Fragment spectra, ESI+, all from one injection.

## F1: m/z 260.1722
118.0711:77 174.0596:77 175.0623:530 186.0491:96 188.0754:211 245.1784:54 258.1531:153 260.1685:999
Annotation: Probably not a sample metabolite as such: calcium adduct ion, CaC15H26N+. This scan alone may not settle the call. Confidence 0.63. RT 369 s.

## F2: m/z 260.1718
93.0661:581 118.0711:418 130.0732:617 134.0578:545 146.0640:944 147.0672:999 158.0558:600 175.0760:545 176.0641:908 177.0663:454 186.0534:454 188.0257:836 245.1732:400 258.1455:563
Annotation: Probably not a sample metabolite as such: calcium adduct ion, CaC15H26N+. This scan alone may not settle the call. Confidence 0.69. RT 507 s.

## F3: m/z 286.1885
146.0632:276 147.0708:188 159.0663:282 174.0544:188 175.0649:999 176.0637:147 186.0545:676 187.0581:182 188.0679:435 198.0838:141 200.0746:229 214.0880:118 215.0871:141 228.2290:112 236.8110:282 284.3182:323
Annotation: Probably not a sample metabolite as such: calcium adduct ion, CaC17H28N+. This scan alone may not settle the call. Confidence 0.75. RT 440 s.

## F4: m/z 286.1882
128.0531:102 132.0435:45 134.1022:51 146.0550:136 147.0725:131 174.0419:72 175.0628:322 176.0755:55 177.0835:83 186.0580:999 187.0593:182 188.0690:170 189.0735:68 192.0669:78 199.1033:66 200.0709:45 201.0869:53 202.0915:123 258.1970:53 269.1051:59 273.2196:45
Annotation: Probably not a sample metabolite as such: calcium adduct ion, CaC17H28N+. This scan alone may not settle the call. Confidence 0.60. RT 375 s.

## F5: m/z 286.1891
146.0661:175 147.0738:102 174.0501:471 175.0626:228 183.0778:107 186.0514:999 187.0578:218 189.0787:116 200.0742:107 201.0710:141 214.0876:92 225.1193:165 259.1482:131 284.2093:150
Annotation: Probably not a sample metabolite as such: calcium adduct ion, CaC17H28N+. This scan alone may not settle the call. Confidence 0.76. RT 430 s.

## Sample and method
Source: Pseudomonas aeruginosa
Acquired on: microTOF LC
Study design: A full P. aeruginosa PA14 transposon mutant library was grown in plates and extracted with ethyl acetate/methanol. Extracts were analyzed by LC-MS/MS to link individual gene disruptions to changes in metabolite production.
Strain: PA14
Genotype: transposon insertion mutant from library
Extract: ethyl acetate/methanol
Study: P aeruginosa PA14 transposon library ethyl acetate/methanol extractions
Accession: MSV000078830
